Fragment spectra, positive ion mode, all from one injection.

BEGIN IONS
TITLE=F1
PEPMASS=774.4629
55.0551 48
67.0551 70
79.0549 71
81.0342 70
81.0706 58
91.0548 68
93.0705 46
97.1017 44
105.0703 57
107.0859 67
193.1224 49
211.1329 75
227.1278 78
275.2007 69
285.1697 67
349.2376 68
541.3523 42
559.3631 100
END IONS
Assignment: Likely formula C39H64O14 ([M+NH4]+, ion C39H68NO14+). Confidence 0.94. CE 27.5.
Peak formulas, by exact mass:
  55.0551 C4H7+
  67.0551 C5H7+
  79.0549 C6H7+
  81.0342 C5H5O+
  81.0706 C6H9+
  91.0548 C7H7+
  93.0705 C7H9+
  97.1017 C7H13+
  105.0703 C8H9+
  107.0859 C8H11+
  193.1224 C12H17O2+
  211.1329 C12H19O3+
  227.1278 C12H19O4+
  275.2007 C18H27O2+
  285.1697 C15H25O5+
  349.2376 C21H33O4+

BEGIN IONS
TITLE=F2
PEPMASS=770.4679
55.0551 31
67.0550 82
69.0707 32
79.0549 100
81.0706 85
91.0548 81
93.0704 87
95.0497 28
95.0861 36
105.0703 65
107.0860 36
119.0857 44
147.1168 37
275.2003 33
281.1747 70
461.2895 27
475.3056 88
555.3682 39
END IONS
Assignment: Low-mass fragments fit 147.1168 C11H15+, 119.0857 C9H11+, 107.0860 C8H11+, 105.0703 C8H9+, 95.0861 C7H11+, 95.0497 C6H7O+, 93.0704 C7H9+. CE 27.5.

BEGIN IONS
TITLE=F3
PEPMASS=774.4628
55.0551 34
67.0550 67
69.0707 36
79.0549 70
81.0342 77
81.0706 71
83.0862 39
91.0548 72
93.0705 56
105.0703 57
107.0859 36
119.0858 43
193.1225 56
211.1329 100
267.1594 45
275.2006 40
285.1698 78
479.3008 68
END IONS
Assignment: Likely formula C39H64O14 ([M+NH4]+, ion C39H68NO14+). Confidence 0.81. CE 27.5.
Peak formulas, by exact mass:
  55.0551 C4H7+
  67.0550 C5H7+
  69.0707 C5H9+
  79.0549 C6H7+
  81.0342 C5H5O+
  81.0706 C6H9+
  83.0862 C6H11+
  91.0548 C7H7+
  93.0705 C7H9+
  105.0703 C8H9+
  107.0859 C8H11+
  119.0858 C9H11+
  193.1225 C12H17O2+
  211.1329 C12H19O3+
  267.1594 C15H23O4+
  275.2006 C18H27O2+
  285.1698 C15H25O5+
  479.3008 C27H43O7+

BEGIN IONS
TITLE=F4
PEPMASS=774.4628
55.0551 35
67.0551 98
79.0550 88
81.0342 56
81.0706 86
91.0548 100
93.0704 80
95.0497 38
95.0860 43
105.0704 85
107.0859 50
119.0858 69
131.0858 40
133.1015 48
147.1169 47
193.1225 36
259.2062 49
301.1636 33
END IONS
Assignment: Likely formula C39H64O14 ([M+NH4]+, ion C39H68NO14+). Confidence 0.80. CE 27.5.
Peak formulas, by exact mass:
  55.0551 C4H7+
  67.0551 C5H7+
  79.0550 C6H7+
  81.0342 C5H5O+
  81.0706 C6H9+
  91.0548 C7H7+
  93.0704 C7H9+
  95.0497 C6H7O+
  95.0860 C7H11+
  105.0704 C8H9+
  107.0859 C8H11+
  119.0858 C9H11+
  131.0858 C10H11+
  133.1015 C10H13+
  147.1169 C11H15+
  193.1225 C12H17O2+
  259.2062 C18H27O+

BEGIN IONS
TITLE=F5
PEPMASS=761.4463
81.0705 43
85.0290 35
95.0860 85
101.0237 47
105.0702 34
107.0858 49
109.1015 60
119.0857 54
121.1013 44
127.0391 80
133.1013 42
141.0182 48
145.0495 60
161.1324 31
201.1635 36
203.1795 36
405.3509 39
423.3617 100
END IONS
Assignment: Tentative composition C42H65O12+. Confidence 0.52. CE 27.5.
Peak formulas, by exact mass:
  81.0705 C6H9+
  85.0290 C4H5O2+
  95.0860 C7H11+
  101.0237 C4H5O3+
  105.0702 C8H9+
  107.0858 C8H11+
  109.1015 C8H13+
  119.0857 C9H11+
  121.1013 C9H13+
  127.0391 C6H7O3+
  133.1013 C10H13+
  141.0182 C6H5O4+
  145.0495 C6H9O4+
  161.1324 C12H17+
  201.1635 C15H21+
  203.1795 C15H23+
  405.3509 C30H45+
  423.3617 C30H47O+

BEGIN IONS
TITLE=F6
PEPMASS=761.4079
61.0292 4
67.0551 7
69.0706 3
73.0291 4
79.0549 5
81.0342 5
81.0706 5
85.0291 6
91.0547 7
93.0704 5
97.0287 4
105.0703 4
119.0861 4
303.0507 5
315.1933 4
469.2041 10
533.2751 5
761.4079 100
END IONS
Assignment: Tentative composition C39H62NaO13+. Confidence 0.56. CE 27.5.
Peak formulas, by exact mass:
  61.0292 C2H5O2+
  67.0551 C5H7+
  69.0706 C5H9+
  73.0291 C3H5O2+
  79.0549 C6H7+
  81.0342 C5H5O+
  81.0706 C6H9+
  85.0291 C4H5O2+
  91.0547 C7H7+
  93.0704 C7H9+
  97.0287 C5H5O2+
  105.0703 C8H9+
  119.0861 C9H11+
  303.0507 C15H11O7+
  315.1933 C18H28NaO3+
  469.2041 C21H34NaO10+
  533.2751 C29H41O9+
  761.4079 C39H62NaO13+ precursor

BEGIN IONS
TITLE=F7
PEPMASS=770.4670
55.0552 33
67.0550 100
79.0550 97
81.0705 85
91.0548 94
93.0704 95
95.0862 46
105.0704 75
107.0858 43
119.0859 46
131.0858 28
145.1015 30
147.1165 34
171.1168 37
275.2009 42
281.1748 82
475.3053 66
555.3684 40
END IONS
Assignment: Low-mass fragments fit 171.1168 C13H15+, 147.1165 C11H15+, 145.1015 C11H13+, 131.0858 C10H11+, 119.0859 C9H11+, 107.0858 C8H11+, 105.0704 C8H9+, 93.0704 C7H9+, 91.0548 C7H7+. CE 27.5.

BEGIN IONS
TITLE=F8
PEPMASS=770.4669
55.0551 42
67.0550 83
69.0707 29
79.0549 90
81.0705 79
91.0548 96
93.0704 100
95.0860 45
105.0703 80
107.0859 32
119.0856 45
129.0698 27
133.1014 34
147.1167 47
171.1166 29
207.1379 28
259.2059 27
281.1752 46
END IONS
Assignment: Low-mass fragments fit 171.1166 C13H15+, 147.1167 C11H15+, 133.1014 C10H13+, 129.0698 C10H9+, 119.0856 C9H11+, 107.0859 C8H11+, 105.0703 C8H9+, 95.0860 C7H11+, 93.0704 C7H9+. CE 27.5.

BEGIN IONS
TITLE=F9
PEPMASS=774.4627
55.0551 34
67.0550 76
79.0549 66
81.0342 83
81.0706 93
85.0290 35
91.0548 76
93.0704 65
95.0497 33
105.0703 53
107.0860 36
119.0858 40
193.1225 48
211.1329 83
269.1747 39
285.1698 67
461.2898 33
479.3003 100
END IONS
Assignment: Likely formula C39H64O14 ([M+NH4]+, ion C39H68NO14+). Confidence 0.81. CE 27.5.
Peak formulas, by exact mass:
  55.0551 C4H7+
  67.0550 C5H7+
  79.0549 C6H7+
  81.0342 C5H5O+
  81.0706 C6H9+
  85.0290 C4H5O2+
  91.0548 C7H7+
  93.0704 C7H9+
  95.0497 C6H7O+
  105.0703 C8H9+
  107.0860 C8H11+
  119.0858 C9H11+
  193.1225 C12H17O2+
  211.1329 C12H19O3+
  269.1747 C15H25O4+
  285.1698 C15H25O5+
  461.2898 C27H41O6+
  479.3003 C27H43O7+

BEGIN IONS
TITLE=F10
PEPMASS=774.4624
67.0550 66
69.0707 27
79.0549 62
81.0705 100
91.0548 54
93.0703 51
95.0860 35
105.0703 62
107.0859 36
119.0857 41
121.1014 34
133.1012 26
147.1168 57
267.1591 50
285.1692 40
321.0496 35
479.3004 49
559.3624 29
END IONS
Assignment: Likely formula C39H64O14 ([M+NH4]+, ion C39H68NO14+). Confidence 0.79. CE 27.5.
Peak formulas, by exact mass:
  67.0550 C5H7+
  69.0707 C5H9+
  79.0549 C6H7+
  81.0705 C6H9+
  91.0548 C7H7+
  93.0703 C7H9+
  95.0860 C7H11+
  105.0703 C8H9+
  107.0859 C8H11+
  119.0857 C9H11+
  121.1014 C9H13+
  133.1012 C10H13+
  147.1168 C11H15+
  267.1591 C15H23O4+
  285.1692 C15H25O5+
  479.3004 C27H43O7+

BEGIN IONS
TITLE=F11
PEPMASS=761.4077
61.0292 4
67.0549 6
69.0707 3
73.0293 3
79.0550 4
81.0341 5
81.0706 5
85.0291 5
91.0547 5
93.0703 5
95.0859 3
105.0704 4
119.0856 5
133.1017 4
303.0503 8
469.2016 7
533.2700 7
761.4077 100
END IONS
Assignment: Low-mass fragments fit 133.1017 C10H13+, 119.0856 C9H11+, 105.0704 C8H9+, 95.0859 C7H11+, 93.0703 C7H9+, 91.0547 C7H7+. CE 27.5.

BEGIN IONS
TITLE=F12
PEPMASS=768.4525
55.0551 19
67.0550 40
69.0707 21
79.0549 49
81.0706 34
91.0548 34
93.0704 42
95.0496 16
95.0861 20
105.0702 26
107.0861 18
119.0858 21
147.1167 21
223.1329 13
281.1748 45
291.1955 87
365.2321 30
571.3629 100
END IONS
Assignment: Likely formula C40H62O13 ([M+NH4]+, ion C40H66NO13+). Confidence 0.77. CE 27.5.
Peak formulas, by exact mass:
  55.0551 C4H7+
  67.0550 C5H7+
  69.0707 C5H9+
  79.0549 C6H7+
  81.0706 C6H9+
  91.0548 C7H7+
  93.0704 C7H9+
  95.0496 C6H7O+
  95.0861 C7H11+
  105.0702 C8H9+
  107.0861 C8H11+
  119.0858 C9H11+
  147.1167 C11H15+
  223.1329 C13H19O3+
  281.1748 C16H25O4+
  291.1955 C18H27O3+
  365.2321 C21H33O5+
  571.3629 C34H51O7+

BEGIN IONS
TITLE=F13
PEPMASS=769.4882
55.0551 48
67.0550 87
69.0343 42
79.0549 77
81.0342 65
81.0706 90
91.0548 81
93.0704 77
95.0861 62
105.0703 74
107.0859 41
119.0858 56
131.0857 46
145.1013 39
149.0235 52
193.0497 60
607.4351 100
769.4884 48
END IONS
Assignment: Precursor loses C6H10O5 to 607.4351. Low-mass fragments fit 145.1013 C11H13+, 131.0857 C10H11+, 119.0858 C9H11+, 107.0859 C8H11+, 105.0703 C8H9+, 95.0861 C7H11+, 93.0704 C7H9+. CE 27.5.

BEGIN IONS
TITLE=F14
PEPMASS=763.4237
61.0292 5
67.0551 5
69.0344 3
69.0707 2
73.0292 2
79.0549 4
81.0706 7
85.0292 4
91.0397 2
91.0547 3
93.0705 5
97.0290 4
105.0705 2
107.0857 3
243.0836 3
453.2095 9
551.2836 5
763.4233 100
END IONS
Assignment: Low-mass fragments fit 107.0857 C8H11+, 91.0547 C7H7+. CE 27.5.

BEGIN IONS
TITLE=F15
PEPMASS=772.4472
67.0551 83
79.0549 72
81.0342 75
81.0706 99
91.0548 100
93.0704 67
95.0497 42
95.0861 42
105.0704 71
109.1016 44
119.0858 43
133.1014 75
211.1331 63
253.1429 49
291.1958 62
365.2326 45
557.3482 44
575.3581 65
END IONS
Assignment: Likely formula C39H62O14 ([M+NH4]+, ion C39H66NO14+). Confidence 0.81. CE 27.5.
Peak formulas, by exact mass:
  67.0551 C5H7+
  79.0549 C6H7+
  81.0342 C5H5O+
  81.0706 C6H9+
  91.0548 C7H7+
  93.0704 C7H9+
  95.0497 C6H7O+
  95.0861 C7H11+
  105.0704 C8H9+
  109.1016 C8H13+
  119.0858 C9H11+
  133.1014 C10H13+
  211.1331 C12H19O3+
  253.1429 C14H21O4+
  291.1958 C18H27O3+
  365.2326 C21H33O5+
  575.3581 C33H51O8+

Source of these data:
Source given for the study: Indigofera bungeana
Mass spectrometer: Q Exactive
Data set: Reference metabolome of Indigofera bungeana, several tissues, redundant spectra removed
